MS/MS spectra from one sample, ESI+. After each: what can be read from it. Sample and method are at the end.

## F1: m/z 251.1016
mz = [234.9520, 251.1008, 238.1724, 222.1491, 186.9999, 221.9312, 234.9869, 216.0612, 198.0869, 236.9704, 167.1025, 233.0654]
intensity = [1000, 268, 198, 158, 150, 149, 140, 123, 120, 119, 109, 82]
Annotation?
Composition C10H16N2NaO4+; not identified further. Another ion of the same compound would help confirm this. Some main peaks are unassigned, so the spectrum may be mixed. Retention 91 s.

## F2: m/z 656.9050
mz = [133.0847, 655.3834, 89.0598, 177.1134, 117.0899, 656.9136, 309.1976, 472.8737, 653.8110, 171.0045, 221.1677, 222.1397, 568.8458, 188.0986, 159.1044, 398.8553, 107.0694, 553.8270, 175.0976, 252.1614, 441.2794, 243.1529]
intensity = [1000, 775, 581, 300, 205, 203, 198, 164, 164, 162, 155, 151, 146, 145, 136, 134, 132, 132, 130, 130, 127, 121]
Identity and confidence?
By mass alone: 107.0694 C4H11O3+, 89.0598 C4H9O2+. Possible markers: 89.0598 (polyethylene glycol unit). Retention 222 s.

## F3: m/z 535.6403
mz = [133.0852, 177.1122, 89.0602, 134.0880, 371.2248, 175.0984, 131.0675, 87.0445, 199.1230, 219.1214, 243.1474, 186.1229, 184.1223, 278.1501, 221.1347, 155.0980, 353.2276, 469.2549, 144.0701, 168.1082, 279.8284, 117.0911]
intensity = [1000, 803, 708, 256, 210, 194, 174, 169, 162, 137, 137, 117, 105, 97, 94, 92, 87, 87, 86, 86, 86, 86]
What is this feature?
By mass alone: 89.0602 C4H9O2+, 87.0445 C4H7O2+. Possible markers: 89.0602 (polyethylene glycol unit). Retention 231 s.

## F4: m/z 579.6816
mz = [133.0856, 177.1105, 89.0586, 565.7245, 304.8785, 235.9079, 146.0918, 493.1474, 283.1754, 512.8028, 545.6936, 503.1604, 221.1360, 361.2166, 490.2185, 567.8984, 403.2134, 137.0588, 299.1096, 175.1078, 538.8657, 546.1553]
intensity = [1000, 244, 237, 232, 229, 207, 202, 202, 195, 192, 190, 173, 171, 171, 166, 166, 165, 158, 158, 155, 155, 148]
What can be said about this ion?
Neutral losses: H2S to 545.6936. By mass alone: 89.0586 C4H9O2+. Possible markers: 89.0586 (polyethylene glycol unit). Retention 235 s.

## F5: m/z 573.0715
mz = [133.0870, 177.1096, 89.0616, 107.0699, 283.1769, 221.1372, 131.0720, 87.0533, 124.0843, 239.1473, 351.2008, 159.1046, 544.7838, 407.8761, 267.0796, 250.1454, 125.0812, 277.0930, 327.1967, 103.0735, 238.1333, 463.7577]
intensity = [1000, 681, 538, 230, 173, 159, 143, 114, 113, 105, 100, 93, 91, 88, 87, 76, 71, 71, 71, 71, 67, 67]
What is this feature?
By mass alone: 107.0699 C4H11O3+, 89.0616 C4H9O2+. Possible markers: 89.0616 (polyethylene glycol unit). Retention 241 s.

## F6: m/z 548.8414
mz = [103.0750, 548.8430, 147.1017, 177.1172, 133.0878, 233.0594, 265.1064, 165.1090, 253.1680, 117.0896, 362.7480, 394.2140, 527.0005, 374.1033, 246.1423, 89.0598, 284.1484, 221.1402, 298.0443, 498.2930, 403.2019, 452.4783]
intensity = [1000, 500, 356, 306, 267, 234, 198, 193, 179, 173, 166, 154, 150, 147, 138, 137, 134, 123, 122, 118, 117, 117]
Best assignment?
By mass alone: 89.0598 C4H9O2+. Retention 260 s.

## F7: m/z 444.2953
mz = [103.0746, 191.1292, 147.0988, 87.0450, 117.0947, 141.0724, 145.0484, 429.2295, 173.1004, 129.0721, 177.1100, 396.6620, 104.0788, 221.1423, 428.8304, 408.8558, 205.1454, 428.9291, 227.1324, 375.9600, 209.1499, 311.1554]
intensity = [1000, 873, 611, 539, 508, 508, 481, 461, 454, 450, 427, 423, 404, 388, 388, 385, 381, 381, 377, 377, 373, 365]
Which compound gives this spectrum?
Tentative composition C23H42NO7+. Some main peaks are unassigned, so the spectrum may be mixed. Retention 266 s.

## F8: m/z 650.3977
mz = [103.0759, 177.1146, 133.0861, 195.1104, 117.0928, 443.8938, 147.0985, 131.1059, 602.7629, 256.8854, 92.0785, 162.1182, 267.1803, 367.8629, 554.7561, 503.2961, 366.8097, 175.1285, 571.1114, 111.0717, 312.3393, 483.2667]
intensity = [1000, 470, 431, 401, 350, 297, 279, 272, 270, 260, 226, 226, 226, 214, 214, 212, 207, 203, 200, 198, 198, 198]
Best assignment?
By mass alone: 117.0928 C6H13O2+. Retention 266 s.

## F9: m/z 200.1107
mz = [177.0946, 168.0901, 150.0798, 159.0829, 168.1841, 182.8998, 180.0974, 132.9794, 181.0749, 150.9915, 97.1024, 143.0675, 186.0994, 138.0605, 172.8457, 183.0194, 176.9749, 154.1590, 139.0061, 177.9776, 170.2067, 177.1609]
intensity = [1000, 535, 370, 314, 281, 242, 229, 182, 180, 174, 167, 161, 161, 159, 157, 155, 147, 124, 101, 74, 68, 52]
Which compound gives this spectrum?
By mass alone: 97.1024 C7H13+. Retention 333 s.

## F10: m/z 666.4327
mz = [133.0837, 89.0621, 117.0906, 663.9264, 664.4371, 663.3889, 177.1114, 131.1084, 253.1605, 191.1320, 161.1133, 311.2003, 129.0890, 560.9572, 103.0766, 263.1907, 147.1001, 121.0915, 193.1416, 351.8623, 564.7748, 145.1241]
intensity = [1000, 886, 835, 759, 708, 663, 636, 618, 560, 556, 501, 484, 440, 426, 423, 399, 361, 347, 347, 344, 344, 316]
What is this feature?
Tentative composition C29H64NO15+. Retention 340 s.

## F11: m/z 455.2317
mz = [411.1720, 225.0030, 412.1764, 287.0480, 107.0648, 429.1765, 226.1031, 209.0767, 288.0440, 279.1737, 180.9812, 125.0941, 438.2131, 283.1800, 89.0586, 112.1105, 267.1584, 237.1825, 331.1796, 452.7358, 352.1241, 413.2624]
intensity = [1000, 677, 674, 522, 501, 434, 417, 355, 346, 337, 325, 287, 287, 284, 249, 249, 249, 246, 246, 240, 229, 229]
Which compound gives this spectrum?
By mass alone: 112.1105 C7H14N+, 89.0586 C4H9O2+. Possible markers: 89.0586 (polyethylene glycol unit). Retention 357 s.

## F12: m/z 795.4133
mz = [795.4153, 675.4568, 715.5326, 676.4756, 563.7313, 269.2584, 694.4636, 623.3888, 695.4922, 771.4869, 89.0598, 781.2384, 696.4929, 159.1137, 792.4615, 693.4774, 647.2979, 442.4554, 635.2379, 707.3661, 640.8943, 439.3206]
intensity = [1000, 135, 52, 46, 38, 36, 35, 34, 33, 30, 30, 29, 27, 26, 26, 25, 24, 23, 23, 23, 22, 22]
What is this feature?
By mass alone: 89.0598 C4H9O2+. Possible markers: 89.0598 (polyethylene glycol unit). Retention 387 s.

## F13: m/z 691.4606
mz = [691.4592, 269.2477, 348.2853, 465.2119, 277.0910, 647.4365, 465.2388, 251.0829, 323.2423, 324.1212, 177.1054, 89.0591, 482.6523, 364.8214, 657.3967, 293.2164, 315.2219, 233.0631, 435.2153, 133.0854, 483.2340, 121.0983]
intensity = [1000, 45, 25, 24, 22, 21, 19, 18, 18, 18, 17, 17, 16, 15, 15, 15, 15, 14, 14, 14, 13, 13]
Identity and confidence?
By mass alone: 89.0591 C4H9O2+. Possible markers: 89.0591 (polyethylene glycol unit). Retention 416 s.

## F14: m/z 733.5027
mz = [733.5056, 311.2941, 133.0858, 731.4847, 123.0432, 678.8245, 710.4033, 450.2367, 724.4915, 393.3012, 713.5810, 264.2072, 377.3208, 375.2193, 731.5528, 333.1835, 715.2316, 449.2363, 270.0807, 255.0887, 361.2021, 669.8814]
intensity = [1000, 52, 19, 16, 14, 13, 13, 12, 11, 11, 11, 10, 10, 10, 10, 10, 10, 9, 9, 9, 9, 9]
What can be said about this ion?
Ranked ion formulas (unconfirmed): C39H74O10P+ (score 0.13, explains 68%); C46H69O7+ (score 0.08, explains 63%). Retention 468 s.

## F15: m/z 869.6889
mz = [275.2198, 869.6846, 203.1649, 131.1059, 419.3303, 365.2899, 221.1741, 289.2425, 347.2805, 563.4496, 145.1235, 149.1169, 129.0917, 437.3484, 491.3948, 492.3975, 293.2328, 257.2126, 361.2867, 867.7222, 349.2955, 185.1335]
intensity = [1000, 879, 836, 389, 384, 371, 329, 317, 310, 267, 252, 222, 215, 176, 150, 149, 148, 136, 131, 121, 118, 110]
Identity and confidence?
By mass alone: 149.1169 C7H17O3+. Retention 538 s.

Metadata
Organism or sample type: Homo sapiens
Mass spectrometer: maXis
Preparation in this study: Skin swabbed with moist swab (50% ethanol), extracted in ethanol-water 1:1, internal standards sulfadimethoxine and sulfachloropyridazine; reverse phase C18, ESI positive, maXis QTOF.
Material: facial skin swab
Extract: ethanol-water 1:1
Method: C18 reverse phase, ESI positive, maXis
Clinical group: healthy
Title: Shiseido skin samples
Tags: skin, beauty products
MassIVE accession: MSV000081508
